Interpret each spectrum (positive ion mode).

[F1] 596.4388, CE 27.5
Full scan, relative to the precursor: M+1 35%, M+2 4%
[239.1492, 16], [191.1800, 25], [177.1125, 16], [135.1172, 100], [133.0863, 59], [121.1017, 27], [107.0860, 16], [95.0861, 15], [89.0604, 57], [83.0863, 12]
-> Tentative composition C30H62NO10+. Estimated probability 0.52. Observed at 13.3 min.
Assigned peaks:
83.0863 C6H11+
89.0604 C4H9O2+
95.0861 C7H11+
107.0860 C8H11+
121.1017 C9H13+
133.0863 C6H13O3+
135.1172 C10H15+
177.1125 C8H17O4+
191.1800 C14H23+
239.1492 C10H23O6+

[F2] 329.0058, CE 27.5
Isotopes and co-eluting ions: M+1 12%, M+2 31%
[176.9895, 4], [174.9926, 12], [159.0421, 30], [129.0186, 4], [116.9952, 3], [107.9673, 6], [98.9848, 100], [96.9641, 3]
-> Tentative composition C9H19Cl3O4P+. The selected precursor is its M+2 isotope peak. Observed at 13.3 min.

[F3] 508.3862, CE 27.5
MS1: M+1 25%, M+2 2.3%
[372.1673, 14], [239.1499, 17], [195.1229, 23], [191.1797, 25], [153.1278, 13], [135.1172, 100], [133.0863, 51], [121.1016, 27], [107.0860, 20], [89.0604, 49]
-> C26H54NO8+; most likely C26H50O8 as [M+NH4]+. No structure assigned. Estimated probability 0.77. Observed at 13.3 min.
Assigned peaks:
89.0604 C4H9O2+
107.0860 C8H11+
121.1016 C9H13+
133.0863 C6H13O3+
135.1172 C10H15+
153.1278 C10H17O+
191.1797 C14H23+
195.1229 C8H19O5+
239.1499 C10H23O6+

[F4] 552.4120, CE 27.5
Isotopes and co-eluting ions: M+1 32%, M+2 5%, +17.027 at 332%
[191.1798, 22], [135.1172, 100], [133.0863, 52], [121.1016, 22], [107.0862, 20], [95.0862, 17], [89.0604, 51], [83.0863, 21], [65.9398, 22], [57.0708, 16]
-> Tentative composition C28H58NO9+. Estimated probability 0.64. Observed at 13.3 min.
Assigned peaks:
57.0708 C4H9+
83.0863 C6H11+
89.0604 C4H9O2+
95.0862 C7H11+
107.0862 C8H11+
121.1016 C9H13+
133.0863 C6H13O3+
135.1172 C10H15+
191.1798 C14H23+

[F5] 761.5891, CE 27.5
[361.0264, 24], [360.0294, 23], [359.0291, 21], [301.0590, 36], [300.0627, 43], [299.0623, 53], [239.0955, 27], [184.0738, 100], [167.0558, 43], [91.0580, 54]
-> Composition C42H83NO8P+; not identified further. The selected precursor is its M+1 isotope peak. The spectrum may be mixed. Observed at 13.2 min.

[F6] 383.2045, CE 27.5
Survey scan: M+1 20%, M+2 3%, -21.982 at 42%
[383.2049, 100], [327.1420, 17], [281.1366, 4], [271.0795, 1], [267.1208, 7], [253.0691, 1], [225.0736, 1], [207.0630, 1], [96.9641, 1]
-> Likely Tributyl citrate, CCCCOC(=O)CC(O)(CC(=O)OCCCC)C(=O)OCCCC (C18H32O7, [M+Na]+). Likely class: Carboxylic acids and derivatives. Estimated probability 0.89. Observed at 13.1 min.
Candidates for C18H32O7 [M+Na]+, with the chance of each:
Tributyl citrate, CCCCOC(=O)CC(O)(CC(=O)OCCCC)C(=O)OCCCC, p=0.89
tris(2-methylpropyl) 2-hydroxypropane-1,2,3-tricarboxylate, CC(C)COC(=O)CC(O)(CC(=O)OCC(C)C)C(=O)OCC(C)C, p=0.06
something else, p=0.05
Assigned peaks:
207.0630 C9H12NaO4+ loss of C9H20O3
225.0736 C9H14NaO5+ loss of C9H18O2
267.1208 C12H20NaO5+ loss of C6H12O2
271.0795 C10H16NaO7+ loss of C8H16
281.1366 C13H22NaO5+ loss of C5H10O2
327.1420 C14H24NaO7+ loss of C4H8
383.2049 C18H32NaO7+ precursor

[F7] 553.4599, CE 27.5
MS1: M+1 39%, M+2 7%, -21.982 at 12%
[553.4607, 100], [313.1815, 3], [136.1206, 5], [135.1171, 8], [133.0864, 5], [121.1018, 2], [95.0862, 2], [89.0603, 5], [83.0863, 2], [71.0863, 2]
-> Tentative composition C35H62NaO3+. Observed at 13.1 min.

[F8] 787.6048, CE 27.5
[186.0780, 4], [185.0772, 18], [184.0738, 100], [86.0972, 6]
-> Composition C44H85NO8P+; not identified further. Likely class: Glycerophospholipids. The selected precursor is its M+1 isotope peak. Estimated probability 0.97. The spectrum may be mixed. Observed at 13.1 min.

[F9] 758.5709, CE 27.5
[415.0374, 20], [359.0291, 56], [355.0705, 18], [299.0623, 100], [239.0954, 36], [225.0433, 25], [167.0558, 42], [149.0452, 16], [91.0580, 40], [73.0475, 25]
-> Tentative composition C42H81NO8P+. The spectrum may be mixed. Observed at 13.1 min.

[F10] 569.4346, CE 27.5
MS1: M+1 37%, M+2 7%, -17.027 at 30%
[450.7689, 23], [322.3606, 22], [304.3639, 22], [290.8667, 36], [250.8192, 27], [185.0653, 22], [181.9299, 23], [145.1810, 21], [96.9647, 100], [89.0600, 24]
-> Composition C35H62KO3+; not identified further. This ion alone may not settle the call. Some main peaks are unassigned, so the spectrum may be mixed. Observed at 13.3 min.

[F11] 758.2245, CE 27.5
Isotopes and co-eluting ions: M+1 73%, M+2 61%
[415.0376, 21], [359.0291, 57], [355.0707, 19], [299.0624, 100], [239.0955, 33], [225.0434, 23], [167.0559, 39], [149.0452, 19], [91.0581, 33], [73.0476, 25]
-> Reads as siloxane background ion. Estimated probability 0.95. Observed at 13.2 min.

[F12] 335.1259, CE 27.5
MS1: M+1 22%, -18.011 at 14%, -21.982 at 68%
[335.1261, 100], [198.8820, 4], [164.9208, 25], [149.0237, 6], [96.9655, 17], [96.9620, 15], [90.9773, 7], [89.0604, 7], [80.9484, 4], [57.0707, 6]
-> Composition C19H20NaO4+; not identified further. This ion alone may not settle the call. Observed at 13.3 min.

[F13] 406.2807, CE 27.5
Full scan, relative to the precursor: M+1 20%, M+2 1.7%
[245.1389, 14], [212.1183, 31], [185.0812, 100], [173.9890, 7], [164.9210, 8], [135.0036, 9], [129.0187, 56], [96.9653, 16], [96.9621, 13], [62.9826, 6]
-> C20H40NO7+; most likely C20H36O7 as [M+NH4]+. No structure assigned. This scan alone may not settle the call. Estimated probability 0.89. Observed at 13.1 min.
Candidates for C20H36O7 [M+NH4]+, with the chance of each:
CCCCCCOC(=O)C(O)(CC(=O)OCCCC)CC(=O)OCCCC, p=0.16
CCCCCCOC(=O)CC(O)(CC(=O)OCCCC)C(=O)OCCCC (in silico), p=0.09
something else, p=0.75
Assigned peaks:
129.0187 C5H5O4+
185.0812 C9H13O4+
245.1389 C12H21O5+ loss of C8H19NO2

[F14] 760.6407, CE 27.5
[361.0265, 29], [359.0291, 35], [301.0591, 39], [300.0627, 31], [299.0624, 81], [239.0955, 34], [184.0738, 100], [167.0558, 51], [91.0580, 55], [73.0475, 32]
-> Composition C43H88N2O6P+; not identified further. The selected precursor is its M+1 isotope peak. The spectrum may be mixed. Observed at 13.2 min.

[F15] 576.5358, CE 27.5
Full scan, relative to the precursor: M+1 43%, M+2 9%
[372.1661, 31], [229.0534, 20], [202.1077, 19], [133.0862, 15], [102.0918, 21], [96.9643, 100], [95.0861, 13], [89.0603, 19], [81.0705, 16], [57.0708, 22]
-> Tentative composition C37H70NO3+. This scan alone may not settle the call. Some main peaks are unassigned, so the spectrum may be mixed. Observed at 13.1 min.

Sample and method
Source: Homo sapiens
MS platform: Thermo Q Exactive Orbitrap
Material: adipose tissue
Clinical group: healthy
Extract: acetonitrile phase (polar lipids)
Run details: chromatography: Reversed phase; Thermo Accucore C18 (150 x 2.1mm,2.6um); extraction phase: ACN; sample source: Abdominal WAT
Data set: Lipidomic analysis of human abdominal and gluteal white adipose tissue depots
